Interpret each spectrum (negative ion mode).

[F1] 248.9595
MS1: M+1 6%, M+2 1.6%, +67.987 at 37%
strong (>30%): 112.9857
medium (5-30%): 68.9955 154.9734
Likely inorganic or metal-containing ion. (p = 0.80). tR 10.5 min. Collision energy 40.

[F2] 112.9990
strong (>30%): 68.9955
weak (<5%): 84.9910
Likely formula C3H2N2O3 ([M-H]-, ion C3HN2O3-). Much of the strong signal is not assigned to this ion. The spectrum may be mixed. tR 10.5 min. Collision energy 40.

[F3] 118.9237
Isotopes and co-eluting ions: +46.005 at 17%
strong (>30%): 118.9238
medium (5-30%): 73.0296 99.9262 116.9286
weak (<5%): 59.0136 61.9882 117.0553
Likely inorganic or metal-containing ion. (p = 0.80). tR 10.5 min. Collision energy 40.

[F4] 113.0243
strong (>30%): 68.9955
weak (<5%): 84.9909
Likely formula C5H6O3 ([M-H]-, ion C5H5O3-). Much of the strong signal is not assigned to this ion. The spectrum may be mixed. tR 10.5 min. Collision energy 40.

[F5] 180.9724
strong (>30%): 68.9955 [CF3-] 112.9856 [C2F3O2- (loss of CHNaO2)]
medium (5-30%): 86.9866 [CHFNaO2- (loss of C2F2O2)] 178.8417
Likely Trifluoroacetic acid, O=C(O)C(F)(F)F (C2HF3O2, [M-H+HCOONa]-). This ion alone may not settle the call. (p = 0.75) The spectrum may be mixed. tR 10.5 min. Collision energy 40.

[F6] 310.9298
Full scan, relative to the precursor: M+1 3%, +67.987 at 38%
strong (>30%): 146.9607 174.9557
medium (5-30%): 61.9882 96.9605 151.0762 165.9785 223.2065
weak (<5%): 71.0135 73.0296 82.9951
Likely inorganic or metal-containing ion. (p = 0.80). tR 10.5 min. Collision energy 40.

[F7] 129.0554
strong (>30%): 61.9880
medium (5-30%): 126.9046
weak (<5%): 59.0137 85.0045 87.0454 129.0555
Ion formula C6H9O3-; adduct and structure open. Much of the strong signal is not assigned to this ion. The spectrum may be mixed. tR 10.5 min. Collision energy 40.

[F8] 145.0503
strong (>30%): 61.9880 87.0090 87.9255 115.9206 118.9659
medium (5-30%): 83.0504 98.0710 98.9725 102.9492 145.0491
Best ion formula, uncertain: C6H9O4-. Much of the strong signal is not assigned to this ion. The spectrum may be mixed. tR 10.5 min. Collision energy 40.

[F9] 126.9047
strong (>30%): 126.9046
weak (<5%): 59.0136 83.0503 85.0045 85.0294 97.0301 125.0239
No annotation. tR 10.5 min. Collision energy 40.

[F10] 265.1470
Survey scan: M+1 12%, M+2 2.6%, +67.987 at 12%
strong (>30%): 96.9605 [HO4S-] 265.1470 [precursor]
weak (<5%): 98.9562 194.0815
Tentatively Dodecyl sulfate, CCCCCCCCCCCCOS(=O)(=O)O or a related isomer (C12H26O4S, [M-H]-). Likely class: Organic sulfuric acids and derivatives. (p = 0.65). tR 10.5 min. Collision energy 40.
Chance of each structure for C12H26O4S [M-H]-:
- Dodecyl sulfate, CCCCCCCCCCCCOS(=O)(=O)O, p=65%
- none of these, p=35%

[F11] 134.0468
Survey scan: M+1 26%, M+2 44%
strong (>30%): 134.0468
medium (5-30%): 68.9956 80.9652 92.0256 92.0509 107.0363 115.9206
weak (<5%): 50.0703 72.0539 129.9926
Precursor loses HCN to 107.0363. tR 10.5 min. Collision energy 40.

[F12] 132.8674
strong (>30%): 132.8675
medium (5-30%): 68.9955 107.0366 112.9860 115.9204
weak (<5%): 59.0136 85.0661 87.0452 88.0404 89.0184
No confident match or formula. tR 10.5 min. Collision energy 40.

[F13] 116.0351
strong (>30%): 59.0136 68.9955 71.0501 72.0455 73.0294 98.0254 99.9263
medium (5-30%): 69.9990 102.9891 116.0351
Ion formula C4H6NO3-; adduct and structure open. The spectrum may be mixed. tR 10.5 min. Collision energy 40.

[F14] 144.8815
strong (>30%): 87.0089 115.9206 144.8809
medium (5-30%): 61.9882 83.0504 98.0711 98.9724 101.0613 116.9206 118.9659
No confident match or formula. The spectrum may be mixed. tR 10.5 min. Collision energy 40.

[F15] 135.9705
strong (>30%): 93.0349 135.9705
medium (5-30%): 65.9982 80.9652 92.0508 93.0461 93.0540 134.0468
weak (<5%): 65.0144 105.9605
Likely formula C2H3NO4S ([M-H]-, ion C2H2NO4S-). tR 10.6 min. Collision energy 40.

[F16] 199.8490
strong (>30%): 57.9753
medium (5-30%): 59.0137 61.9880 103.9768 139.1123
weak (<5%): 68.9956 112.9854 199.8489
No annotation. tR 10.6 min. Collision energy 40.

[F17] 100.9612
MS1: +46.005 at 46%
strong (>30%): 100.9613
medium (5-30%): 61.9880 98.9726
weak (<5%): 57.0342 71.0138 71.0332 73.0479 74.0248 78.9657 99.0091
Unknown. tR 10.6 min. Collision energy 40.

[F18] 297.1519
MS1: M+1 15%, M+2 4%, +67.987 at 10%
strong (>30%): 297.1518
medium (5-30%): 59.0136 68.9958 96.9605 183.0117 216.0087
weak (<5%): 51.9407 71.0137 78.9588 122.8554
No confident match or formula. tR 10.6 min. Collision energy 40.

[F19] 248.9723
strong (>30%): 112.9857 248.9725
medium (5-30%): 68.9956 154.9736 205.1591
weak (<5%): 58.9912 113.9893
Likely inorganic or metal-containing ion. (p = 0.80) The spectrum may be mixed. tR 10.6 min. Collision energy 40.

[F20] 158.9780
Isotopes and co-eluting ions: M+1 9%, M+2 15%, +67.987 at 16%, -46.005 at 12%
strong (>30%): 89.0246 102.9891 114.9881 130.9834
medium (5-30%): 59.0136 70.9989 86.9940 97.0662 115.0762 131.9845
Precursor loses CO to 130.9834, CO2 to 114.9881. tR 10.6 min. Collision energy 40.

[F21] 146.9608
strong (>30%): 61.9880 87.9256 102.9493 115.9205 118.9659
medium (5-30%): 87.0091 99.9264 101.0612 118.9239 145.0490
Likely inorganic or metal-containing ion. (p = 0.80) The spectrum may be mixed. tR 10.6 min. Collision energy 40.

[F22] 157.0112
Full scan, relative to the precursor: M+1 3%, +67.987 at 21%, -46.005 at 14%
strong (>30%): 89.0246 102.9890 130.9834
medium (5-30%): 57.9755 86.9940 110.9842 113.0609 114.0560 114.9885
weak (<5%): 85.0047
Unknown. tR 10.6 min. Collision energy 40.

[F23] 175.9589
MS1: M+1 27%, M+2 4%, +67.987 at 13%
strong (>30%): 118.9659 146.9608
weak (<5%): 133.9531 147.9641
Likely inorganic or metal-containing ion. (p = 0.80). tR 10.6 min. Collision energy 40.

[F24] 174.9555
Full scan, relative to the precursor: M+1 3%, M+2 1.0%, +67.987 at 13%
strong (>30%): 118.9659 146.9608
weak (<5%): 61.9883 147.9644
Probably not a sample metabolite as such: calcium adduct ion, CaC3H3O6-. (p = 0.89). tR 10.6 min. Collision energy 40.

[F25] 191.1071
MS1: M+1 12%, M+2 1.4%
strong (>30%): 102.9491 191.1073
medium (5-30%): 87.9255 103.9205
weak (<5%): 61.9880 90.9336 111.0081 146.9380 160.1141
Best ion formula, uncertain: C12H15O2-. tR 10.6 min. Collision energy 40.

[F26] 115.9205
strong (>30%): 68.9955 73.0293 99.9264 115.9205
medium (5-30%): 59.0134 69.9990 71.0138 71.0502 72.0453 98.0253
No annotation. tR 10.6 min. Collision energy 40.

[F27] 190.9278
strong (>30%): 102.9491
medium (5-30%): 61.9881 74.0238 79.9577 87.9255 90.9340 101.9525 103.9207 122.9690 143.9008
Likely inorganic or metal-containing ion. (p = 0.80) The spectrum may be mixed. tR 10.6 min. Collision energy 40.

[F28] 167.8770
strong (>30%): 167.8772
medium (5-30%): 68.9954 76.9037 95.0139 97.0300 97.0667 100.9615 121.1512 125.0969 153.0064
No confident match or formula. tR 10.6 min. Collision energy 40.

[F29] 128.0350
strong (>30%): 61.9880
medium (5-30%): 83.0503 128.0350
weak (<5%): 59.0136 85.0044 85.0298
Not annotated. The spectrum may be mixed. tR 10.6 min. Collision energy 40.

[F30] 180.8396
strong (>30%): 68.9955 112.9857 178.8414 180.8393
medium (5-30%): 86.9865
Likely inorganic or metal-containing ion. (p = 0.80) The spectrum may be mixed. tR 10.6 min. Collision energy 40.

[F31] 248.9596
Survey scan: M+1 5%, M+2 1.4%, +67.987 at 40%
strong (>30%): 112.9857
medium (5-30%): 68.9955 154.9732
Likely inorganic or metal-containing ion. (p = 0.80). tR 10.6 min. Collision energy 40.

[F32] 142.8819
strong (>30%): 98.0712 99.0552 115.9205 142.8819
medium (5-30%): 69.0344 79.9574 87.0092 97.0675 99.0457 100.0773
Unknown. The spectrum may be mixed. tR 10.6 min. Collision energy 40.

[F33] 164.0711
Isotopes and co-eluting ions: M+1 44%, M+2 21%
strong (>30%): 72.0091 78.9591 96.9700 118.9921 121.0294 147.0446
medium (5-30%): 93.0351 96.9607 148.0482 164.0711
Precursor loses NH3 to 147.0446. tR 10.7 min. Collision energy 40.

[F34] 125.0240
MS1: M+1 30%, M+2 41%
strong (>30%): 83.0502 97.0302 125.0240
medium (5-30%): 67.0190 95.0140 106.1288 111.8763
Precursor loses CO to 97.0302, CH2O to 95.0140. tR 10.7 min. Collision energy 40.

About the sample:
Source: Caenorhabditis elegans
Preparation in this study: Pooled samples resuspended in 120 uL water; HSS T3 UPLC, water/acetonitrile with 0.1% formic acid gradient; Q Exactive Orbitrap, positive and negative, 70-1000 m/z, data-dependent MS/MS.
Method: negative mode
Treatment: heat shock
Fraction: 4.5-5 min
Sample metadata: fractionation: fraction 4.5-5 min
Study: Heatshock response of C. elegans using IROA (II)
